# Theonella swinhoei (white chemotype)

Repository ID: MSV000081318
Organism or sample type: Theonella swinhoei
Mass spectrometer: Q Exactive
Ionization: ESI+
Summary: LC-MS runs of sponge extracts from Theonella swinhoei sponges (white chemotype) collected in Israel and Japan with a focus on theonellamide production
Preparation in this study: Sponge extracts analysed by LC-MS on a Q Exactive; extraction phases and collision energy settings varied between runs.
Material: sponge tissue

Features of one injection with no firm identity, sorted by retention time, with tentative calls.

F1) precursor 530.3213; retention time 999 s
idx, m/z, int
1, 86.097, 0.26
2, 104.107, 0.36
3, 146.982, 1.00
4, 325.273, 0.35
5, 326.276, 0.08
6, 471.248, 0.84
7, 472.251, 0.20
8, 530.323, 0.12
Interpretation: Low-mass fragments fit 104.107 C5H14NO+, 86.097 C5H12N+. Commonly read as 104.107 (choline), though other structures fit.

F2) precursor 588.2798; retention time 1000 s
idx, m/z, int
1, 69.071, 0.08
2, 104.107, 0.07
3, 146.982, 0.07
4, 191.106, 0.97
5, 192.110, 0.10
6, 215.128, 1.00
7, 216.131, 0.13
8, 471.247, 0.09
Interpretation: Low-mass fragments fit 104.107 C5H14NO+, 69.071 C5H9+.

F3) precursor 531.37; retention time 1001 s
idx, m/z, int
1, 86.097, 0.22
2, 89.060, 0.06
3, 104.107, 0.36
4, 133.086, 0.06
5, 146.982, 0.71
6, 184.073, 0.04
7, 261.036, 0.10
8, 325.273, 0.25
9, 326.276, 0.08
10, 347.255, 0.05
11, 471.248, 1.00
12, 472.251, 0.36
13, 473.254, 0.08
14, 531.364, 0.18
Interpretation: Low-mass fragments fit 133.086 C6H13O3+, 104.107 C5H14NO+, 89.060 C4H9O2+, 86.097 C5H12N+. Commonly read as 104.107 (choline), though other structures fit.

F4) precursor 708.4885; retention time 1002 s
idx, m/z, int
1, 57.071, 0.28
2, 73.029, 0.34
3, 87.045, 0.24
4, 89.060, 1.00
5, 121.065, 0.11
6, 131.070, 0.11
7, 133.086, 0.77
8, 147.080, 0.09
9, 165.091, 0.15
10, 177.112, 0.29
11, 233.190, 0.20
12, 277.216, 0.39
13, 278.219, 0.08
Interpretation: Low-mass fragments fit 133.086 C6H13O3+, 131.070 C6H11O3+, 121.065 C8H9O+, 89.060 C4H9O2+, 87.045 C4H7O2+, 73.029 C3H5O2+. Commonly read as 133.086 (polyethylene glycol unit), 89.060 (polyethylene glycol unit), though other structures fit.

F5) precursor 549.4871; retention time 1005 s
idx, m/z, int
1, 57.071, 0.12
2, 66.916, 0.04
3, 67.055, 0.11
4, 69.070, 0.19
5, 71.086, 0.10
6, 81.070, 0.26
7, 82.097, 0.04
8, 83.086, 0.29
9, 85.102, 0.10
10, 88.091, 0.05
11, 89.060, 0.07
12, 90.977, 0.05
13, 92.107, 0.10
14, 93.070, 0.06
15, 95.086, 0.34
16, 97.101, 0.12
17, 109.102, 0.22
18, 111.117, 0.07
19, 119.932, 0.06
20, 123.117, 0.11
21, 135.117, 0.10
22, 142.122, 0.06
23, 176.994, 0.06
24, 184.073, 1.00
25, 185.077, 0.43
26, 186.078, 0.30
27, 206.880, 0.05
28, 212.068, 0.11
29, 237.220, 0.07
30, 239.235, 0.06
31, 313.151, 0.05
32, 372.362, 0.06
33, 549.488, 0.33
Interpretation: Low-mass fragments fit 123.117 C9H15+, 111.117 C8H15+, 109.102 C8H13+, 97.101 C7H13+, 95.086 C7H11+, 93.070 C7H9+, 89.060 C4H9O2+, 85.102 C6H13+, 83.086 C6H11+, 81.070 C6H9+, 71.086 C5H11+, 69.070 C5H9+, 67.055 C5H7+.

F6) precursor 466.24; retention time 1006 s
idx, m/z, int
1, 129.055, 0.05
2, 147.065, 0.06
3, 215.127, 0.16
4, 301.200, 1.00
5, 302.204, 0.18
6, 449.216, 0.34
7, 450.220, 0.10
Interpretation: Not annotated.

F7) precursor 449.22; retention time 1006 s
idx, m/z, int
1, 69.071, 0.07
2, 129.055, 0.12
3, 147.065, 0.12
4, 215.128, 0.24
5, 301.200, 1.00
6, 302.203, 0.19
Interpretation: Low-mass fragments fit 129.055 C6H9O3+, 69.071 C5H9+.

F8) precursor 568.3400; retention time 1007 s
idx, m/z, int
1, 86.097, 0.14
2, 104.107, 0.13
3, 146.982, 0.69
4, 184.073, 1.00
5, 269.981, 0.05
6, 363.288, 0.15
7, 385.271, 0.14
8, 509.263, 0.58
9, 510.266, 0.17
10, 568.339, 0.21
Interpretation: Low-mass fragments fit 104.107 C5H14NO+, 86.097 C5H12N+.
